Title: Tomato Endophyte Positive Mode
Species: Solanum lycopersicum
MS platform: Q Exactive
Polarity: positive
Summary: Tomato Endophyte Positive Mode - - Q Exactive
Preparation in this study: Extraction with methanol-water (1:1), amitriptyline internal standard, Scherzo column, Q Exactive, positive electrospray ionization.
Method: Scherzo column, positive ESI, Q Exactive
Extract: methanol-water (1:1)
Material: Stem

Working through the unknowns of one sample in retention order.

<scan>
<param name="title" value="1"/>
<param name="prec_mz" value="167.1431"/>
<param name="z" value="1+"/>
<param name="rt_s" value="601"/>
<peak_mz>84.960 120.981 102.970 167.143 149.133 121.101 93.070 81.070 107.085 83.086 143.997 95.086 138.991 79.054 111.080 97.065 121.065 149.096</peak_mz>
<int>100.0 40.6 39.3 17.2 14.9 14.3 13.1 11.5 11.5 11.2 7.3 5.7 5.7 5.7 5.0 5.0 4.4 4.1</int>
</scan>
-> Composition C11H19O+; not identified further. Much of the strong signal is not assigned to this ion.

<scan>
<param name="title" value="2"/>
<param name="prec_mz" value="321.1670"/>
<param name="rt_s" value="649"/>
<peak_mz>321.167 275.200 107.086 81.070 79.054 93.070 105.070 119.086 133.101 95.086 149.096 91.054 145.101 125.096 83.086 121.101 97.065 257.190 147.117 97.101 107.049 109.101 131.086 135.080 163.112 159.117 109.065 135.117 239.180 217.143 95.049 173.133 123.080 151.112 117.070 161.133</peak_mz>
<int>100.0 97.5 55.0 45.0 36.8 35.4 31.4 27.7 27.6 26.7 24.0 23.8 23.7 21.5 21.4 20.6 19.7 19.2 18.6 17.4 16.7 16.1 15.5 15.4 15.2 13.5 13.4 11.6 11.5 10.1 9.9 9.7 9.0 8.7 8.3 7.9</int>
<label>"precursor" "" "C8H11+" "C6H9+" "C6H7+" "C7H9+" "C8H9+" "C9H11+" "C10H13+" "C7H11+" "C10H13O+" "C7H7+" "C11H13+" "C8H13O+" "C6H11+" "C9H13+" "C6H9O+" "" "C11H15+" "C7H13+" "C7H7O+" "C8H13+" "C10H11+" "C9H11O+" "C11H15O+" "C12H15+" "C7H9O+" "C10H15+" "" "C11H21O4+" "C6H7O+" "C13H17+" "C8H11O+" "C10H15O+" "C9H9+" "C12H17+"</label>
</scan>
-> Likely formula C16H26O5 ([M+Na]+, ion C16H26NaO5+). Confidence 0.87.
Structure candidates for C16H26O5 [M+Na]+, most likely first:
- CC1CCC2C(C)C(O)OC3OC4(C)CCC1C32COO4, p=0.05
- Artemether, COC1OC2OC3(C)CCC4C(C)CCC(C1C)C24OO3, p=0.05
- none of these, p=0.90

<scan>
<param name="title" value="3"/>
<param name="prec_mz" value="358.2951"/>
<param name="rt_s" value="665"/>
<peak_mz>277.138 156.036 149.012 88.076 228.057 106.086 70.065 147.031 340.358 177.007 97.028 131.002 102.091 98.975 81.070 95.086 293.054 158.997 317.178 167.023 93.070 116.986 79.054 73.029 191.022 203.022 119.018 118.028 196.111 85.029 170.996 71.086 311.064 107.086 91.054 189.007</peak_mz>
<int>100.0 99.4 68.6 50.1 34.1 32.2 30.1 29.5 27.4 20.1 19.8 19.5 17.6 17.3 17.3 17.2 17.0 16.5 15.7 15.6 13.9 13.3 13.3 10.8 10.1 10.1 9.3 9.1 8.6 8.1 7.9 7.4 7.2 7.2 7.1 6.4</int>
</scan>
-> Best ion formula, uncertain: C20H40NO4+. This ion alone may not settle the call.

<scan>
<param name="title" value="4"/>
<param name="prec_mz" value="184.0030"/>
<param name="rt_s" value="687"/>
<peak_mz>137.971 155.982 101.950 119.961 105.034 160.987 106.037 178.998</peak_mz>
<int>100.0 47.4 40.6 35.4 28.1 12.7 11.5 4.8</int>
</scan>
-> Reads as inorganic or metal-containing ion. Confidence 0.80.

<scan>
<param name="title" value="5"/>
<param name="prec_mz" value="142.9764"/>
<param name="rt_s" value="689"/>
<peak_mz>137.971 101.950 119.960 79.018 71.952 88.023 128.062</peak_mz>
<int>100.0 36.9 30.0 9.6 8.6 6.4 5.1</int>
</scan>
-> Reads as inorganic or metal-containing ion. Confidence 0.80.

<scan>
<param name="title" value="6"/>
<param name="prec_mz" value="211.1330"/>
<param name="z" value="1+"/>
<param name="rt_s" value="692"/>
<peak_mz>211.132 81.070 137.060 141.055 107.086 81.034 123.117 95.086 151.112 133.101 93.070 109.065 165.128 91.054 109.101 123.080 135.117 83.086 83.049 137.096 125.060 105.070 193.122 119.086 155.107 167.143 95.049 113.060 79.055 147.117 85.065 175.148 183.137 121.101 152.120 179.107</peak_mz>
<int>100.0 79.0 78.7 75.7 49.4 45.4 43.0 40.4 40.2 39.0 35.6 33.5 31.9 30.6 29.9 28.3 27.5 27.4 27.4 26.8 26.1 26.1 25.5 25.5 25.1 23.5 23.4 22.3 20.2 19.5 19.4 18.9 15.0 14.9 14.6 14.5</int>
<label>"precursor" "C6H9+" "C8H9O2+" "C7H9O3+" "C8H11+" "C5H5O+" "C9H15+" "C7H11+" "C10H15O+" "C10H13+" "C7H9+" "C7H9O+" "C11H17O+" "C7H7+" "C8H13+" "C8H11O+" "C10H15+" "C6H11+" "C5H7O+" "C9H13O+" "C7H9O2+" "C8H9+" "C12H17O2+" "C9H11+" "C9H15O2+" "C11H19O+" "C6H7O+" "C6H9O2+" "C6H7+" "C11H15+" "C5H9O+" "" "C11H19O2+" "C9H13+" "" "C11H15O2+"</label>
</scan>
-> Composition C12H19O3+; not identified further. This scan alone may not settle the call. Confidence 0.98.

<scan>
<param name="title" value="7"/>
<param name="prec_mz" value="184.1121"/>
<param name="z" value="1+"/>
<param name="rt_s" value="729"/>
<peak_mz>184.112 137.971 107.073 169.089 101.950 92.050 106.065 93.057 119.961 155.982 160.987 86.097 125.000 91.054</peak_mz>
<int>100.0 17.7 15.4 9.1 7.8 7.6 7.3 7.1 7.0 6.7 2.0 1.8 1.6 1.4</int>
<label>"precursor" "" "C7H9N+•" "C12H11N+•" "" "C6H6N+" "C7H8N+" "C6H7N+•" "" "" "" "" "" "C7H7+"</label>
</scan>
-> Likely formula C13H13N ([M+H]+, ion C13H14N+). Confidence 0.98.
Structure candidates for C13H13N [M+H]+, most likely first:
- 3-Methyl-N-phenylaniline, Cc1cccc(Nc2ccccc2)c1, p=0.34
- 4-methyl-N-phenylaniline, Cc1ccc(Nc2ccccc2)cc1, p=0.18
- none of these, p=0.48

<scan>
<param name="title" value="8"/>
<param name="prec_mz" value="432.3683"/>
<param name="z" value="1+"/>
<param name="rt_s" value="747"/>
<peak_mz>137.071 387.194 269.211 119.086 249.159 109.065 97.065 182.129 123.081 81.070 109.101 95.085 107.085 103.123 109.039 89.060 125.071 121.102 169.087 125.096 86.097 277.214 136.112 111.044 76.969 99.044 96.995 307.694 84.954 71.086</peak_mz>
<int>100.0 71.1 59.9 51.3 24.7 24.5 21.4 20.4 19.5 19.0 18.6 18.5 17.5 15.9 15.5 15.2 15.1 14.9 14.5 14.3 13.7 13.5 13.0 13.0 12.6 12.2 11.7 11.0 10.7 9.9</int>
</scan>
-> By mass alone: 137.071 C7H9N2O+, 136.112 C9H14N+, 125.096 C8H13O+, 123.081 C8H11O+, 121.102 C9H13+, 119.086 C9H11+, 109.101 C8H13+, 109.039 C5H5N2O+, 107.085 C8H11+, 103.123 C5H15N2+, 97.065 C6H9O+, 95.085 C7H11+, 89.060 C4H9O2+, 86.097 C5H12N+, 81.070 C6H9+, 71.086 C5H11+.

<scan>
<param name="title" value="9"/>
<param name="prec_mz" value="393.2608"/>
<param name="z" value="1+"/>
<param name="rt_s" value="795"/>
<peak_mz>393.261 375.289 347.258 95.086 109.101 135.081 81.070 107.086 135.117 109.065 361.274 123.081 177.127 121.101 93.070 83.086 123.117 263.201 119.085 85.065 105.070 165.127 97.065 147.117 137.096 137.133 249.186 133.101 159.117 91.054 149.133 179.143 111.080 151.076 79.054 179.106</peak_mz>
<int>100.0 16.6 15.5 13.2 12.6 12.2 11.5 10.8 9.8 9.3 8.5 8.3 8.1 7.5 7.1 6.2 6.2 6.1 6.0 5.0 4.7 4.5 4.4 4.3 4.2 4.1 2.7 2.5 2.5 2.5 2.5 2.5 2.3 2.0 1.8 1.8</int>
<label>"precursor" "" "" "C7H11+" "C8H13+" "C9H11O+" "C6H9+" "C8H11+" "C10H15+" "C7H9O+" "" "C8H11O+" "C12H17O+" "C9H13+" "C7H9+" "C6H11+" "C9H15+" "C17H27O2+" "C9H11+" "C5H9O+" "C8H9+" "C11H17O+" "C6H9O+" "C11H15+" "C9H13O+" "C10H17+" "C16H25O2+" "C10H13+" "C12H15+" "C7H7+" "C11H17+" "C12H19O+" "C7H11O+" "C9H11O2+" "C6H7+" "C11H15O2+"</label>
</scan>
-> Likely formula C21H38O5 ([M+Na]+, ion C21H38NaO5+). This ion alone may not settle the call. Confidence 0.77.

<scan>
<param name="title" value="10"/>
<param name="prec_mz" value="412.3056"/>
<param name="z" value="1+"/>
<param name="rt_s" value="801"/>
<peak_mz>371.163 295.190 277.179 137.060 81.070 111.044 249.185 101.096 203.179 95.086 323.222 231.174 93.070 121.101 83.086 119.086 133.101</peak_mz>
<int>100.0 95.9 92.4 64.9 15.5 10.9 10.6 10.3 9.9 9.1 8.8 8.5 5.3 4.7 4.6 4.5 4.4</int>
<label>"" "C17H27O4+" "" "C8H9O2+" "C6H9+" "C6H7O2+" "C16H25O2+" "C6H13O+" "C15H23+" "C7H11+" "C19H31O4+" "" "C7H9+" "C9H13+" "C6H11+" "C9H11+" "C10H13+"</label>
</scan>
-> Best ion formula, uncertain: C23H42NO5+. Confidence 0.66.
Structure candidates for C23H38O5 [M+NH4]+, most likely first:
- Gemeprost, CCCCC(C)(C)C(O)C=CC1C(O)CC(=O)C1CCCCC=CC(=O)OC, p=0.11
- none of these, p=0.89

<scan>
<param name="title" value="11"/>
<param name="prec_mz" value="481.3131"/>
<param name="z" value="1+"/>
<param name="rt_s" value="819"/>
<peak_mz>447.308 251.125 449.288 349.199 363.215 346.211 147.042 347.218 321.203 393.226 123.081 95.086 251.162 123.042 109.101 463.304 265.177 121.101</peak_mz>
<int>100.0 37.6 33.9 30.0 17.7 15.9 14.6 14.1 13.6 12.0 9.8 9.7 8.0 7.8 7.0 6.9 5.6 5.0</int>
<label>"" "C12H20NaO4+" "C24H42NaO6+" "C18H30NaO5+" "C19H32NaO5+" "" "C7H8NaO2+" "C19H32NaO4+" "C17H30NaO4+" "C20H34NaO6+" "C8H11O+" "C7H11+" "C13H24NaO3+" "C5H8NaO2+" "C8H13+" "C25H44NaO6+" "C14H26NaO3+" "C9H13+"</label>
</scan>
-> Best ion formula, uncertain: C25H46NaO7+. This ion alone may not settle the call. Confidence 0.50.

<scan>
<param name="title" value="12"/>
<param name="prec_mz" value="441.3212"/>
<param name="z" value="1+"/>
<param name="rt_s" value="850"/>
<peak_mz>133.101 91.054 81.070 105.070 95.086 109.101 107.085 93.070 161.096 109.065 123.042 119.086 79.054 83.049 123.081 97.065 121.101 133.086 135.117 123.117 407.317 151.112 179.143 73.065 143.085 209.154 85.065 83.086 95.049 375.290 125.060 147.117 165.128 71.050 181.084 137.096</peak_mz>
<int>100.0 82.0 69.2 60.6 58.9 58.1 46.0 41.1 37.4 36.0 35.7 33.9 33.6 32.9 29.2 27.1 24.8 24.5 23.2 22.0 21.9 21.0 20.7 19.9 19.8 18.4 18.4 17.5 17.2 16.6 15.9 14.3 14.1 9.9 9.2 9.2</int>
<label>"C10H13+" "C7H7+" "C6H9+" "C8H9+" "C7H11+" "C8H13+" "C8H11+" "C7H9+" "C11H13O+" "C7H9O+" "" "C9H11+" "C6H7+" "C5H7O+" "C8H11O+" "C6H9O+" "C9H13+" "" "C10H15+" "C9H15+" "" "C10H15O+" "C12H19O+" "C4H9O+" "C11H11+" "C13H21O2+" "C5H9O+" "C6H11+" "C6H7O+" "C24H39O3+" "C7H9O2+" "C11H15+" "C11H17O+" "C4H7O+" "" "C9H13O+"</label>
</scan>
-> Best ion formula, uncertain: C25H45O6+. This ion alone may not settle the call. Confidence 0.69.

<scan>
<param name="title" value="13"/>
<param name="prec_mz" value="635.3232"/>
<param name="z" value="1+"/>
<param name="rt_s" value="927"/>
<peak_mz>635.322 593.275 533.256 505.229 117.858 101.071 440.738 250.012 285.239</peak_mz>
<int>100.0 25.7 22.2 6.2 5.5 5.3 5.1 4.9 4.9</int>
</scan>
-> Mass differences fit C3H6 to 593.275. By mass alone: 101.071 C4H9N2O+.
